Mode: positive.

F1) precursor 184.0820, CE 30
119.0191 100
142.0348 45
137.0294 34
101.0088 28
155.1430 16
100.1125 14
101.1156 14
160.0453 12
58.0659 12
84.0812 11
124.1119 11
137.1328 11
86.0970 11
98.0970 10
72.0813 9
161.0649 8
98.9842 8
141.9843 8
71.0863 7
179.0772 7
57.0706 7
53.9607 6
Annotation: Mass differences fit C3H6 to 142.0348. The spectrum may be mixed. It comes off at 209 s.

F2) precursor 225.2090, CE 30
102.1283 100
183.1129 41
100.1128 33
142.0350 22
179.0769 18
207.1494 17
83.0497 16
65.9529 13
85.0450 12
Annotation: Unknown. The spectrum may be mixed. It comes off at 275 s.

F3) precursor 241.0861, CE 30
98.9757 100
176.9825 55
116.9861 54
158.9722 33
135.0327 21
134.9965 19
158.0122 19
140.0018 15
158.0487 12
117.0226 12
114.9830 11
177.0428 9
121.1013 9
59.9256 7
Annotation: Reads as calcium adduct ion (CaC9H17N2O3+). (p = 0.76) The spectrum may be mixed. It comes off at 197 s.

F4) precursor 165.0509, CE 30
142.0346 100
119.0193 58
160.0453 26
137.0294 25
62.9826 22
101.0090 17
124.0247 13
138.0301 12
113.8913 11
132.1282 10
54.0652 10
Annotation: Reads as magnesium adduct ion (MgC6H9N2O2+). (p = 0.94) The spectrum may be mixed. It comes off at 300 s.

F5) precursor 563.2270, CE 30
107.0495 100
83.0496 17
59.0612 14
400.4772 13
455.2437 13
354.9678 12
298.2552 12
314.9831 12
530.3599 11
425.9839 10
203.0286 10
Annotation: Unknown. It comes off at 160 s.

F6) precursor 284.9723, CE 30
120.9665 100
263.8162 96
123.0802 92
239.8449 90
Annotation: Likely inorganic or metal-containing ion. (p = 0.65) The spectrum may be mixed. It comes off at 265 s.

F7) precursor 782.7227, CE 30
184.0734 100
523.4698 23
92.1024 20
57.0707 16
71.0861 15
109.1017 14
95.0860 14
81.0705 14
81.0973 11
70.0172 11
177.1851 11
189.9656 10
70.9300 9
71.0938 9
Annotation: No confident match or formula. It comes off at 219 s.

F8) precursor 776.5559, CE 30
387.2878 100
92.1032 51
95.0859 48 C7H11+
184.0726 45
93.0703 43 C7H9+
81.0704 40 C6H9+
67.0549 33 C5H7+
390.2751 27
69.0706 27 C5H9+
55.0551 23 C4H7+
91.0546 22 C7H7+
292.2991 21
79.0548 20 C6H7+
109.1015 18 C8H13+
83.0862 18 C6H11+
105.0701 18 C8H9+
133.1010 15 C10H13+
97.1018 14 C7H13+
131.0858 14 C10H11+
119.0855 13 C9H11+
59.0611 12
107.0858 12 C8H11+
Annotation: Ion formula C45H79NO7P+; adduct and structure open. Likely class: Glycerophospholipids. (p = 0.95). It comes off at 182 s.

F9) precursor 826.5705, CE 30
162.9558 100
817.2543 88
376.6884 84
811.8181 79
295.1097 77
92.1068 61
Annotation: Best ion formula, uncertain: C44H86KNO8P+. Another ion of the same compound would help confirm this. Much of the strong signal is not assigned to this ion. It comes off at 188 s.

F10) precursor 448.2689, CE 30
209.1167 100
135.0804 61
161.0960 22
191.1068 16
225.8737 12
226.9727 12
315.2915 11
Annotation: Ion C25H38NO6+, likely [M+NH4]+ of C25H34O6; structure open. It comes off at 252 s.

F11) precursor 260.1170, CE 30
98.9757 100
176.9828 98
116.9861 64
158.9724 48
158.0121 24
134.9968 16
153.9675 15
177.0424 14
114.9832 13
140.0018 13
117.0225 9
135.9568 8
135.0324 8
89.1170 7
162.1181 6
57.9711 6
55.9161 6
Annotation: Reads as calcium adduct ion (CaC10H22NO4+). (p = 0.93) The spectrum may be mixed. It comes off at 261 s.

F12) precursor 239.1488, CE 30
89.0602 100 C4H9O2+
133.0859 37 C6H13O3+
92.1054 34
127.9593 19
64.9660 17
Annotation: Tentatively pentaethylene glycol, OCCOCCOCCOCCOCCO (C10H22O6, [M+H]+). Likely class: Organooxygen compounds. (p = 0.68) The spectrum may be mixed. It comes off at 152 s.
Possible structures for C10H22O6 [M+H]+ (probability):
  68% pentaethylene glycol, OCCOCCOCCOCCOCCO
  32% something else

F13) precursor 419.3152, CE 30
209.1171 100 C12H17O3+
135.0804 80 C9H11O+
191.1069 21 C12H15O2+
192.1093 20
117.0548 12 C5H9O3+
210.1207 11
71.0863 11 C5H11+
149.0232 7 C8H5O3+
85.1017 7 C6H13+
136.0839 5
57.0709 4 C4H9+
75.0446 4
119.0493 3
107.0496 3
146.0457 3
137.9444 3
50.0756 3
92.1067 3
109.0033 3
54.0196 2
Annotation: Best ion formula, uncertain: C26H43O4+. (p = 0.70) The spectrum may be mixed. It comes off at 253 s.

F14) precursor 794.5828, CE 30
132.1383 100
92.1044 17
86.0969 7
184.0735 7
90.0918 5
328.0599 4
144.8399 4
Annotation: Unknown. It comes off at 190 s.

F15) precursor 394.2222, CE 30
209.1170 100 C12H17O3+ from *C(C)(C)c1ccc(OCC(O)CO)cc1
135.0804 36 C9H11O+
Annotation: [M+NH4]+ of C21H28O6, probably Bisphenol A bis(2,3-dihydroxypropyl) ether, CC(C)(c1ccc(OCC(O)CO)cc1)c1ccc(OCC(O)CO)cc1. Likely class: Benzene and substituted derivatives. (p = 0.81). It comes off at 255 s.
Possible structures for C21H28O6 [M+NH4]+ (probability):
  81% Bisphenol A bis(2,3-dihydroxypropyl) ether, CC(C)(c1ccc(OCC(O)CO)cc1)c1ccc(OCC(O)CO)cc1
  19% something else

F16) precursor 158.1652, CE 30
89.1076 100 C4H13N2+ (loss of C4H7N)
84.0814 97 C5H10N+ (loss of C3H10N2)
72.0814 75 C4H10N+ (loss of C4H10N2)
116.9724 56
70.0658 50 C4H8N+ (loss of C4H12N2)
140.1067 39
92.1035 37
98.0970 28 C6H12N+ (loss of C2H8N2)
125.9846 21
98.0599 19
82.9712 18
58.0657 16 C3H8N+
91.1214 15
Annotation: Ion C8H20N3+, likely [M+H]+ of C8H19N3; structure open. (p = 0.88) The spectrum may be mixed. It comes off at 293 s.
Possible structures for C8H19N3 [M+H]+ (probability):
  20% N'-[3-(aziridin-1-yl)propyl]propane-1,3-diamine, NCCCNCCCN1CC1
  12% NCC=CCNCCCCN (in silico)
  68% something else

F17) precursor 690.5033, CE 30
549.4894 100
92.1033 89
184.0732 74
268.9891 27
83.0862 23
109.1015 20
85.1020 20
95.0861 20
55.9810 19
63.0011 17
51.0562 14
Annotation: No annotation. It comes off at 176 s.

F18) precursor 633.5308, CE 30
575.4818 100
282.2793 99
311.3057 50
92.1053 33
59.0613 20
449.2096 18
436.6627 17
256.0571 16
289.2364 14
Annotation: Formula candidates: C37H69N4O4+ (score 0.09, explains 58%). It comes off at 161 s.

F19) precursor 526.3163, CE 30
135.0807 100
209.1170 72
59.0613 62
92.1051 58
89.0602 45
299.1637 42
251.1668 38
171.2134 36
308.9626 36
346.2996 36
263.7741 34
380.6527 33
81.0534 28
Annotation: Best ion formula, uncertain: C31H44NO6+. This spectrum alone may not be enough to confirm it. It comes off at 152 s.

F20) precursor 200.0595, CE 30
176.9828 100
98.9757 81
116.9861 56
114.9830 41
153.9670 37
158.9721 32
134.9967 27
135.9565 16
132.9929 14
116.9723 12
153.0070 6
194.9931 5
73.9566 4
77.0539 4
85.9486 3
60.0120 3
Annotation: Reads as calcium adduct ion (CaC8H13N2Na+). (p = 0.72) The spectrum may be mixed. It comes off at 207 s.

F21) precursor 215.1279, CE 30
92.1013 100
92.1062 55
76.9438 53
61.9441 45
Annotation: Best ion formula, uncertain: C11H19O4+. This scan alone may not settle the call. Much of the strong signal is not assigned to this ion. The spectrum may be mixed. It comes off at 218 s.

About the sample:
Organism or sample type: Homo sapiens
Mass spectrometer: Thermo Q Exactive Orbitrap
Method: lipidomics, positive mode
Extract: MeOH:MeCN:H2O (5:3:2)
Material: cultured CD34+-derived reticulocytes
Data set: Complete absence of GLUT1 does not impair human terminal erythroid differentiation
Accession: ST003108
